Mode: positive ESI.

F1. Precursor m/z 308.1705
**Dominant [50-100%]** 152.0540 [C4H10NO5+] 136.0617 [C4H10NO4+] 135.0299 [C4H7O5+]
**Intermediate [10-50%]** 212.1242 153.0376 [C4H9O6+] 97.0299 137.0667
**Minor [0-10%]** 153.0619 230.1410 225.1040 119.0377 231.1394 98.0936 96.0427 [C5H6NO+] 136.0357 183.1047 230.1118 127.0387 [C6H7O3+]
ID: Tentative composition C13H26NO7+. A better scan would help confirm this. Observed at 2.3 min.

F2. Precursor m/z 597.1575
**Dominant [50-100%]** 136.0614
**Intermediate [10-50%]** 97.0273 [C5H5O2+] 250.0959
**Minor [0-10%]** 462.1014 348.0689 268.1045 137.0649 330.0454
ID: Ion C20H26N10O10P+, likely [M+H]+ of C20H25N10O10P; structure open. Likely class: Purine nucleotides. Observed at 2.3 min.
Ranked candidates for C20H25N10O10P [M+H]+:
- Nc1ncnc2c1ncn2C1OC(COP(=O)(O)OC2C(CO)OC(n3cnc4c(N)ncnc43)C2O)C(O)C1O: 48%
- Nc1ncnc2c1ncn2C1OC(COP(=O)(O)OC2C(O)C(CO)OC2n2cnc3c(N)ncnc32)C(O)C1O: 13%
- Nc1ncnc2c1ncn2C1OC(COO)CC1OP(=O)(O)OCC1OC(n2cnc3c(N)ncnc32)C(O)C1O: 3%
- not listed: 36%

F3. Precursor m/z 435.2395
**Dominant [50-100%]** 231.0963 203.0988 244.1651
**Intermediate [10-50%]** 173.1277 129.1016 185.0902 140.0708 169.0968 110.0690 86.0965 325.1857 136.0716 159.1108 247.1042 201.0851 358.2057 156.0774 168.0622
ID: Low-mass fragments fit 86.0965 C5H12N+. Possible markers: 86.0965 (leucine or isoleucine immonium). No formula scored well. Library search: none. Observed at 2.7 min.

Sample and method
Organism or sample type: Mus musculus
Instrument: maXis
Method: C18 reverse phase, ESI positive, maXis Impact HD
Treatment: gavage of phenylalanocholic, leucocholic and tyrosocholic acid mix
Extract: methanol-water (7:3)
Background: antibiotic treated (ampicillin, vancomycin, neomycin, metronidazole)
Material: duodenum
Health: healthy
Dataset: Antibiotic Mice All Tissue
